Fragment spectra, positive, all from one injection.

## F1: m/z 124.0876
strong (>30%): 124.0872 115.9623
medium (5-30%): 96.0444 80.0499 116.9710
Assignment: Ion formula probably C6H10N3+. A better scan would help confirm this. Observed at 590 s.

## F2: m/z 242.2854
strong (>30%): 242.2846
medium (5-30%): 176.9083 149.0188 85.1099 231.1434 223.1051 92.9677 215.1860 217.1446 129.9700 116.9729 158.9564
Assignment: Ion formula probably C16H36N+. A better scan would help confirm this. Observed at 594 s.

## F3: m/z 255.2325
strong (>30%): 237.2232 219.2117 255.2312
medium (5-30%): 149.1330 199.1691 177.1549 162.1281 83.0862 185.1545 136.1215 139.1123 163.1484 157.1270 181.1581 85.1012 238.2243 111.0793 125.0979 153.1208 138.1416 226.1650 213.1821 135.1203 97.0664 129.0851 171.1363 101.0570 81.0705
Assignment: A weak lead: FA 16:1, C16H30O2, [M+H]+. Observed at 597 s.
Annotated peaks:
- m/z 81.0705 C6H9+
- m/z 83.0862 C6H11+
- m/z 85.1012 C6H13+
- m/z 139.1123 C9H15O+
- m/z 185.1545 C11H21O2+
- m/z 219.2117 C16H27+
- m/z 237.2232 C16H29O+
- m/z 255.2312 C16H31O2+ (precursor)

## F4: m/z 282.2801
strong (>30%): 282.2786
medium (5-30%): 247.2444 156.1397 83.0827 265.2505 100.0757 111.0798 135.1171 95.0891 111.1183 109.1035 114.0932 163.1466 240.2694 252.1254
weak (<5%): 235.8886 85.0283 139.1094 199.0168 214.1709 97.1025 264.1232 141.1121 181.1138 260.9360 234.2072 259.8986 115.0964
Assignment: Neutral losses: H2O + NH3 to 247.2444, C2H2O to 240.2694. Formula: undetermined. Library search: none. Observed at 604 s.

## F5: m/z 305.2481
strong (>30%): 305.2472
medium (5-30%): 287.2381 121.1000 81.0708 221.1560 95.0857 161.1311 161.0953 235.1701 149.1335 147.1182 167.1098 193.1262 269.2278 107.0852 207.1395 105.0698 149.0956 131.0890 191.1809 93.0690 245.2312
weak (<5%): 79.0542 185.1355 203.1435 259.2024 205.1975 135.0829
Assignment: Probably FA 20:4, C20H32O2, as [M+H]+. Observed at 606 s.

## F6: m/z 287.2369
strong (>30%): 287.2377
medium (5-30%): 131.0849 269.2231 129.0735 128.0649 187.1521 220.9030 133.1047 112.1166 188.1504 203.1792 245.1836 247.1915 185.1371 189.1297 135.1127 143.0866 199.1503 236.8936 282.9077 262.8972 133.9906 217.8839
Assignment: The ion is C20H31O+. A better scan would help confirm this. Observed at 611 s.

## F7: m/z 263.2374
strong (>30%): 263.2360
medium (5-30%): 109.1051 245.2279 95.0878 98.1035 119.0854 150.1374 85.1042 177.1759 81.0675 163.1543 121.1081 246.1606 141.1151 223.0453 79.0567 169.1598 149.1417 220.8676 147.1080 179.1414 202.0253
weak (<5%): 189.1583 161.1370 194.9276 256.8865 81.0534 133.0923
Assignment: Neutral losses: H2O to 245.2279. Low-mass fragments fit 169.1598 C11H21O+. Formula: undetermined. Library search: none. Observed at 612 s.

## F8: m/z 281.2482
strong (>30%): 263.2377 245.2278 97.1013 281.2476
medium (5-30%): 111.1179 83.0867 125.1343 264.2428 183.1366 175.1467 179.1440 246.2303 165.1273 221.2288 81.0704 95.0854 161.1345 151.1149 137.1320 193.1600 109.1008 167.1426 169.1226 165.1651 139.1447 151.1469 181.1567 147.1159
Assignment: Ion C18H33O2+, likely [M+H]+ of C18H32O2; structure open. Observed at 613 s.
Annotated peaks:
- m/z 81.0704 C6H9+
- m/z 83.0867 C6H11+
- m/z 95.0854 C7H11+
- m/z 97.1013 C7H13+
- m/z 109.1008 C8H13+
- m/z 111.1179 C8H15+
- m/z 165.1273 C11H17O+
- m/z 165.1651 C12H21+
- m/z 169.1226 C10H17O2+
- m/z 179.1440 C12H19O+
- m/z 193.1600 C13H21O+
- m/z 245.2278 C18H29+
- m/z 263.2377 C18H31O+
- m/z 281.2476 C18H33O2+ (precursor)

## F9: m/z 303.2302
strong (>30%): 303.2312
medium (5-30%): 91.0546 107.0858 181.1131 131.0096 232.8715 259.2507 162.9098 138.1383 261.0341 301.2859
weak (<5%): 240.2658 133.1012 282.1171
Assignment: The ion is C18H32NaO2+. Another ion of the same compound would help confirm this. Observed at 615 s.

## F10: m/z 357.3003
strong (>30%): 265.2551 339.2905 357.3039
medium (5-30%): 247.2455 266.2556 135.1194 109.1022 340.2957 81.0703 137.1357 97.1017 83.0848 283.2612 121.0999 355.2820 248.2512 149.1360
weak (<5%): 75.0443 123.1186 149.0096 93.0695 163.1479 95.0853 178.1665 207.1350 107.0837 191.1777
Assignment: The ion is C21H41O4+. A better scan would help confirm this. Observed at 615 s.

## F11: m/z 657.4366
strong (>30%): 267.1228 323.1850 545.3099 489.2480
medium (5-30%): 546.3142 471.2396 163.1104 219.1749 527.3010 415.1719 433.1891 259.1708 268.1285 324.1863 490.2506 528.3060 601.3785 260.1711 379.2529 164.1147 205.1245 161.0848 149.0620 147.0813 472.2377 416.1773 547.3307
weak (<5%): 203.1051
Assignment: The ion is C39H61O8+. A better scan would help confirm this. Observed at 621 s.

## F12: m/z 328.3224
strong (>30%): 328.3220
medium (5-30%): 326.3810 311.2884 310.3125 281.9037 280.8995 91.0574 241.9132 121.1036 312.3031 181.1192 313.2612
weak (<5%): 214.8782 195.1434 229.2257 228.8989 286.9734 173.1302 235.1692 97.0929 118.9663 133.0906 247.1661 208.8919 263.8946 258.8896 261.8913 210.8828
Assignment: Ion formula probably C20H42NO2+. A better scan would help confirm this. Observed at 622 s.

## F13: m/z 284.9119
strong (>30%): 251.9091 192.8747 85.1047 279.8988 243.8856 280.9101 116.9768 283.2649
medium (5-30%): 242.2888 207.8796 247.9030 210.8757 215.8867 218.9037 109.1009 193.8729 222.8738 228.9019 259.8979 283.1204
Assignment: Likely inorganic or metal-containing ion. Observed at 627 s.

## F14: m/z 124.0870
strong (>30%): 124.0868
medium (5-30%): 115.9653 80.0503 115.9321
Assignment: Ion C6H10N3+, likely [M+H]+ of C6H9N3; structure open. Observed at 628 s.

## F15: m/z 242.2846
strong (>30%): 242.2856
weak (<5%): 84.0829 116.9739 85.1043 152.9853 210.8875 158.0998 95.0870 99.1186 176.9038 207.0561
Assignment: Ion formula probably C16H36N+. Observed at 629 s.

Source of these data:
Organism or sample type: Mus musculus
Mass spectrometer: Bruker impact HD (Q-TOF)
This injection: material: placenta; time: embryonic day 17.5
Title: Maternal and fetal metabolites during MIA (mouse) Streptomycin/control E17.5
Keywords: microbiome, fetomaternal, pregnancy, antibiotics
